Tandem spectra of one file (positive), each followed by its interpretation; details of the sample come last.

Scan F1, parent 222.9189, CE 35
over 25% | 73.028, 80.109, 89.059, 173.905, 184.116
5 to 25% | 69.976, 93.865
No annotation. The spectrum may be mixed. Retention time: 768 s.

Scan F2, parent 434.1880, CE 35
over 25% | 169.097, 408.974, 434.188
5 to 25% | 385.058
Best ion formula, uncertain: C25H28N3O2S+. Retention time: 525 s.

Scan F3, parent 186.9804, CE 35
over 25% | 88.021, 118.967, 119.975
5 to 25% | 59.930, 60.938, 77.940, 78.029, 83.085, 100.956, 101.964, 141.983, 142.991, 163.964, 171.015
Likely inorganic or metal-containing ion. Retention time: 784 s.

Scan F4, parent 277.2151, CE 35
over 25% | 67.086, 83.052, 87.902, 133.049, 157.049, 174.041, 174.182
Best ion formula, uncertain: C18H29O2+. Another ion of the same compound would help confirm this. Much of the strong signal is not assigned to this ion. Retention time: 512 s.

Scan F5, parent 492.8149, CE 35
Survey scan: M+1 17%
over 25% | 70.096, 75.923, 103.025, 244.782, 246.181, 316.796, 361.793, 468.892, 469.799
Likely inorganic or metal-containing ion. Retention time: 784 s.

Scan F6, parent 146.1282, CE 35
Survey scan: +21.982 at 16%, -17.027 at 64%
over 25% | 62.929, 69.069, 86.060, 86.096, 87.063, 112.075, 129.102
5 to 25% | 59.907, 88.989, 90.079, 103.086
Best ion formula, uncertain: C6H16N3O+. Retention time: 528 s.
Peak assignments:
- 69.069: C5H9+ (CH7N3O lost)
- 86.060: C4H8NO+ (C2H8N2 lost)
- 86.096: C5H12N+ (CH4N2O lost)
- 103.086: C4H11N2O+ (C2H5N lost)
- 129.102: C6H13N2O+ (NH3 lost)

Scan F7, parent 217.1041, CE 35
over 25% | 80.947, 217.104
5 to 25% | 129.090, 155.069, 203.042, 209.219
Not annotated. The spectrum may be mixed. Retention time: 578 s.

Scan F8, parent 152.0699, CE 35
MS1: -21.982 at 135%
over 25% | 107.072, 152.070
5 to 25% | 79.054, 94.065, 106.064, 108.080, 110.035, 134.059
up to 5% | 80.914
C8H10NO2+; most likely C8H9NO2 as [M+H]+. No structure assigned. Retention time: 509 s.
Peak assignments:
- 79.054: C6H7+ (C2H3NO2 lost)
- 94.065: C6H8N+ (C2H2O2 lost)
- 106.064: C7H8N+ (CH2O2 lost)
- 107.072: C7H9N+•
- 108.080: C7H10N+ (CO2 lost)
- 134.059: C8H8NO+ (H2O lost)
- 152.070: precursor

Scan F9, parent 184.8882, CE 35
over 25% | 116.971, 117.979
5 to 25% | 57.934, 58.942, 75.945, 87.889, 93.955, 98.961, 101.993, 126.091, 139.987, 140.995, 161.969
Likely inorganic or metal-containing ion. The spectrum may be mixed. Retention time: 596 s.

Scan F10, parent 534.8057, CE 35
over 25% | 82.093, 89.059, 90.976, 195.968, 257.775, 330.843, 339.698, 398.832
Likely inorganic or metal-containing ion. The spectrum may be mixed. Retention time: 535 s.

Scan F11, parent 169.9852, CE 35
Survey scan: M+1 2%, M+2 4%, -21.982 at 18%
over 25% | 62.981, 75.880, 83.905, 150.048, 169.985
Likely inorganic or metal-containing ion. Retention time: 566 s.

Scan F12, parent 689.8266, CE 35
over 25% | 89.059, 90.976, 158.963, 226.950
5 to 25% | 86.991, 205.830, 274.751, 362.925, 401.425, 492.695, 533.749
Likely inorganic or metal-containing ion. The spectrum may be mixed. Retention time: 543 s.

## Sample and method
Sample origin: Homo sapiens
Mass spectrometer: Obitrap ID-X Tribrid
Sample: decomposition stage: Skeletonised; clinical group: deceased body donor; material: tibial bone; time: 872 days post-mortem; method: HILIC, positive ESI, metabolomics
Dataset: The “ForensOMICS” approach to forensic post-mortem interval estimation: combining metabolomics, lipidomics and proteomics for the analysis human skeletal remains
